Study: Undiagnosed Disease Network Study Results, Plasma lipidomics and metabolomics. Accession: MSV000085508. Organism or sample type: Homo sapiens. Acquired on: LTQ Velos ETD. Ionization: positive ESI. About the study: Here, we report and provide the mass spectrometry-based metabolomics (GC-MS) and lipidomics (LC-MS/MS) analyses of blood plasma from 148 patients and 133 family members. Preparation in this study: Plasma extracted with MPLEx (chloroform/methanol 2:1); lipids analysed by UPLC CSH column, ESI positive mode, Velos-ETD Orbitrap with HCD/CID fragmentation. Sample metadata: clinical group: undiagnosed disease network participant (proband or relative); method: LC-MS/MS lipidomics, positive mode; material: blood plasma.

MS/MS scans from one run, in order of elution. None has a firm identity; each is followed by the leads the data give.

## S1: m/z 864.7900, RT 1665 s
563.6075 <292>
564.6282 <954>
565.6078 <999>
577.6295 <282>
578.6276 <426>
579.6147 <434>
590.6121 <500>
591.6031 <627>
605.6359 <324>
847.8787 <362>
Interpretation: Tentative composition C54H104NO6+. What was isolated is the M+2 isotope of that ion.

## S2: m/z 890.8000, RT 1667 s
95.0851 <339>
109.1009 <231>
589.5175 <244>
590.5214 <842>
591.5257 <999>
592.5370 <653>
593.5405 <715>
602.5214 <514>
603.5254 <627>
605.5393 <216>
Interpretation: The ion is C56H106NO6+. What was isolated is the M+2 isotope of that ion.

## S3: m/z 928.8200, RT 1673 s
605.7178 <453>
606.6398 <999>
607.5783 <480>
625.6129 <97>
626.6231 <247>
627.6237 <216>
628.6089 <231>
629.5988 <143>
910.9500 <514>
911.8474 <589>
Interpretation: Tentative composition C59H108NO6+. What was isolated is the M+2 isotope of that ion.

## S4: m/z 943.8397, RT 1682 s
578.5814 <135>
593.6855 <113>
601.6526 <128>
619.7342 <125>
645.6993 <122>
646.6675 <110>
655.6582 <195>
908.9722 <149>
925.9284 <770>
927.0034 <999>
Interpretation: The ion is C59H111N2O6+. Another ion of the same compound would help confirm this.

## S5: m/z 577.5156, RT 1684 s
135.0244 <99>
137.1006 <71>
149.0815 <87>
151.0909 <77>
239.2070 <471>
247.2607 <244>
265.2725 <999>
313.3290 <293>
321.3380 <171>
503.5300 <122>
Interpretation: The ion is C37H69O4+. A better scan would help confirm this.

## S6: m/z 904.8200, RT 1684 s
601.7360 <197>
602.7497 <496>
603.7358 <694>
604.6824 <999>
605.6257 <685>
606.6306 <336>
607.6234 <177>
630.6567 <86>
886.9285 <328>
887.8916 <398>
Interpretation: Tentative composition C57H108NO6+. What was isolated is the M+2 isotope of that ion.

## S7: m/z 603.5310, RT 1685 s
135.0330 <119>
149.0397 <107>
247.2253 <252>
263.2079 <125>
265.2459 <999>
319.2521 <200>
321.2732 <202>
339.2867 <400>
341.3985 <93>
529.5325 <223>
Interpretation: Tentative composition C39H71O4+.

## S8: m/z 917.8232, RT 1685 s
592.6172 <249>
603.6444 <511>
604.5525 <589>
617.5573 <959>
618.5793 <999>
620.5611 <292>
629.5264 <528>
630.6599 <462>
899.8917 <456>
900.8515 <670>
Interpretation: Tentative composition C57H109N2O6+. A better scan would help confirm this.

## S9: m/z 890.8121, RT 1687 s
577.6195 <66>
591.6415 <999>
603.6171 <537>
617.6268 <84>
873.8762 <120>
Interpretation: C56H108NO6+; most likely C56H104O6 as [M+NH4]+. No structure assigned. Class: Glycerolipids. A better scan would help confirm this.
Annotated peaks: 591.6415 = C41H83O+

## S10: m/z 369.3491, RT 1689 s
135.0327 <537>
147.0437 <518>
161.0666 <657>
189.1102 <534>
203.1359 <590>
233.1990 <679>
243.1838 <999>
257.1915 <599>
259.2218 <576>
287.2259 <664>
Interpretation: The ion is C27H45+. A better scan would help confirm this. Much of the strong signal is not assigned to this ion.

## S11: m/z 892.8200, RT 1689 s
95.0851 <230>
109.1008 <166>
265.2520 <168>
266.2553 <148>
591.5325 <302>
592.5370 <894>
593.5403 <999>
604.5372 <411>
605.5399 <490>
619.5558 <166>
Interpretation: Tentative composition C56H108NO6+. What was isolated is the M+2 isotope of that ion.

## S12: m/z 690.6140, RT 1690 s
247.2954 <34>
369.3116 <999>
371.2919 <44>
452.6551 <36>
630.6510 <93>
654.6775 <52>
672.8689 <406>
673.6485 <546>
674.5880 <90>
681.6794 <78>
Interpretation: Tentative composition C47H80NO2+. A better scan would help confirm this.

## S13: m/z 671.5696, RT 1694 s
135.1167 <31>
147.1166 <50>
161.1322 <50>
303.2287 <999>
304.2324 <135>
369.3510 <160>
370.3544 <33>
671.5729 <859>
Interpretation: A weak lead: CE 18:2, C45H76O2, [M+Na]+.
Annotated peaks: 671.5729 = precursor; 369.3510 = C27H45+; 303.2287 = C18H32NaO2+; 161.1322 = C12H17+; 147.1166 = C11H15+

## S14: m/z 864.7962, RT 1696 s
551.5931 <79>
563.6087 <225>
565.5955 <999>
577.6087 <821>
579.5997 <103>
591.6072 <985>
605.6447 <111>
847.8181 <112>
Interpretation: The ion is C54H106NO6+. A better scan would help confirm this.

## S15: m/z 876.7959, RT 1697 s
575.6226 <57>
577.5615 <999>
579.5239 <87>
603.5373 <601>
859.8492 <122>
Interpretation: The ion is C55H106NO6+. A better scan would help confirm this.

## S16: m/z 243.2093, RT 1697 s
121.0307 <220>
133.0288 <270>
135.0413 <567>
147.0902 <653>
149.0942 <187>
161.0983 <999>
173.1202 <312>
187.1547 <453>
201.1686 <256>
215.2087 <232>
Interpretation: The ion is C18H27+. A better scan would help confirm this. Much of the strong signal is not assigned to this ion.

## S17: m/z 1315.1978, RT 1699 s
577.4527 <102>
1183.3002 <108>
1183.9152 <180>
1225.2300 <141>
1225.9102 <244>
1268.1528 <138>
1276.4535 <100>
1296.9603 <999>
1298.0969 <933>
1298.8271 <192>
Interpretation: Tentative composition C90H156NO4+. Another ion of the same compound would help confirm this. Much of the strong signal is not assigned to this ion.

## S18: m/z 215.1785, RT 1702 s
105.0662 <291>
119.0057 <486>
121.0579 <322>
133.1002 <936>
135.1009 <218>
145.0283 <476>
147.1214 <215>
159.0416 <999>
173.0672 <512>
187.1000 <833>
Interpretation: Tentative composition C16H23+. The call may need more than this one scan. Much of the strong signal is not assigned to this ion.

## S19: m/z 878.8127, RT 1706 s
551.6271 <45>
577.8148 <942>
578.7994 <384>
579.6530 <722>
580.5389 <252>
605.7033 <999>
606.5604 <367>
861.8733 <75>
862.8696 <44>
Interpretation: Tentative composition C55H108NO6+.

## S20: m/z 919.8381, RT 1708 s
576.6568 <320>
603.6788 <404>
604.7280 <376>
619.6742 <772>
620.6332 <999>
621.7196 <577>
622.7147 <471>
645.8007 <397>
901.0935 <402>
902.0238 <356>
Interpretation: Tentative composition C57H111N2O6+. Another ion of the same compound would help confirm this.

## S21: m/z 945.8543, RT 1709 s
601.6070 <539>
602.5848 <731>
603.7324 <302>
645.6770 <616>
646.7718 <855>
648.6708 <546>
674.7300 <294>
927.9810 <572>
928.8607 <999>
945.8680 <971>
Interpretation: Tentative composition C59H113N2O6+. Another ion of the same compound would help confirm this.

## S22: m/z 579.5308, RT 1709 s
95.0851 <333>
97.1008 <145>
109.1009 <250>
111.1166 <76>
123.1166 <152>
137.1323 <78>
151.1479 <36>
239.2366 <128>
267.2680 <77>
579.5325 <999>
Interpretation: Tentative composition C37H71O4+.
Annotated peaks: 579.5325 = precursor; 267.2680 = C18H35O+; 239.2366 = C16H31O+; 151.1479 = C11H19+; 137.1323 = C10H17+; 123.1166 = C9H15+; 111.1166 = C8H15+; 109.1009 = C8H13+; 97.1008 = C7H13+; 95.0851 = C7H11+

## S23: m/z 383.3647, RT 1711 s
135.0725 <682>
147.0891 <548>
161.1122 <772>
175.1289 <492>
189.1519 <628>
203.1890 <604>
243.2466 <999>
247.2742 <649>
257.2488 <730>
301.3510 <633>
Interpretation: The ion is C28H47+. A better scan would help confirm this. Much of the strong signal is not assigned to this ion.

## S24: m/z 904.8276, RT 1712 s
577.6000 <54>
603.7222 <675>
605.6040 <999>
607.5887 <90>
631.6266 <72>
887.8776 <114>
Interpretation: The ion is C57H110NO6+. A better scan would help confirm this.

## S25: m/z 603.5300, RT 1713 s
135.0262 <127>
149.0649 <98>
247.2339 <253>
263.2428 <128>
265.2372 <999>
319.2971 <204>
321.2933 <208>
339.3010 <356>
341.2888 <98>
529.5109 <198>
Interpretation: The ion is C39H71O4+. A better scan would help confirm this. Much of the strong signal is not assigned to this ion.

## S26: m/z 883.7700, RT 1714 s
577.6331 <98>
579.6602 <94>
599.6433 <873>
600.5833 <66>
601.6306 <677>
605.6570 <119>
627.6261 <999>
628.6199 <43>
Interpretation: C55H104NaO6+; most likely C55H104O6 as [M+Na]+. No structure assigned. Class: Glycerolipids. A better scan would help confirm this.
Annotated peaks: 627.6261 = C40H83O4+; 605.6570 = C42H85O+

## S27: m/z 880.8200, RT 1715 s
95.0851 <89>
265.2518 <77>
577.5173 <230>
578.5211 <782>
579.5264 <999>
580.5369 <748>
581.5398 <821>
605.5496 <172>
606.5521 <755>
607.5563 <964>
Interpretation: The ion is C55H108NO6+. What was isolated is the M+2 isotope of that ion.

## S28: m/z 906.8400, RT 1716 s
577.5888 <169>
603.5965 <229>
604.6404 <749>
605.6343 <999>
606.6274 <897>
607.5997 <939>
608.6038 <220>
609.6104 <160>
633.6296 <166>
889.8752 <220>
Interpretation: Tentative composition C57H112NO6+. A better scan would help confirm this.

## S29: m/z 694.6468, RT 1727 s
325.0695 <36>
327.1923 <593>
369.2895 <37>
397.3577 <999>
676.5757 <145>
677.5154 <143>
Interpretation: Tentative composition C47H84NO2+. A better scan would help confirm this. Much of the strong signal is not assigned to this ion.

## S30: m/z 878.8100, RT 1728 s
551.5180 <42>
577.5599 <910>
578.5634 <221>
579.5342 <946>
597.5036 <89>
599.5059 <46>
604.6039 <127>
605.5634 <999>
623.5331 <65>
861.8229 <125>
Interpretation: Tentative composition C55H108NO6+. A better scan would help confirm this.

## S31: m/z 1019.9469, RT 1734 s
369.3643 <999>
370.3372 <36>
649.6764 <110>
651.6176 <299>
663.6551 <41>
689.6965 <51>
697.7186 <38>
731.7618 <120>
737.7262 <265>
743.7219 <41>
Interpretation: Tentative composition C72H123O2+. A better scan would help confirm this. Much of the strong signal is not assigned to this ion.

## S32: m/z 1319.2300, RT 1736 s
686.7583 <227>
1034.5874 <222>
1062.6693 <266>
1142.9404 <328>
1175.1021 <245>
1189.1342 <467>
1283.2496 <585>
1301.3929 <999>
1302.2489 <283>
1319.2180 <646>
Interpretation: Tentative composition C90H160NO4+. Another ion of the same compound would help confirm this. Much of the strong signal is not assigned to this ion.

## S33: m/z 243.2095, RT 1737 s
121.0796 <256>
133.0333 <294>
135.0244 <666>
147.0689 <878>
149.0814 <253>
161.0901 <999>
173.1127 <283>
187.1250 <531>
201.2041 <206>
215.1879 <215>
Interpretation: The ion is C18H27+. A better scan would help confirm this. Much of the strong signal is not assigned to this ion.

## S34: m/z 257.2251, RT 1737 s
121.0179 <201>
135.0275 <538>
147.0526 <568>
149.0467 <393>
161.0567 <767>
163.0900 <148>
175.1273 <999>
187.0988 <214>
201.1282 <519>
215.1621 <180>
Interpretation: The ion is C19H29+. A better scan would help confirm this. Much of the strong signal is not assigned to this ion.
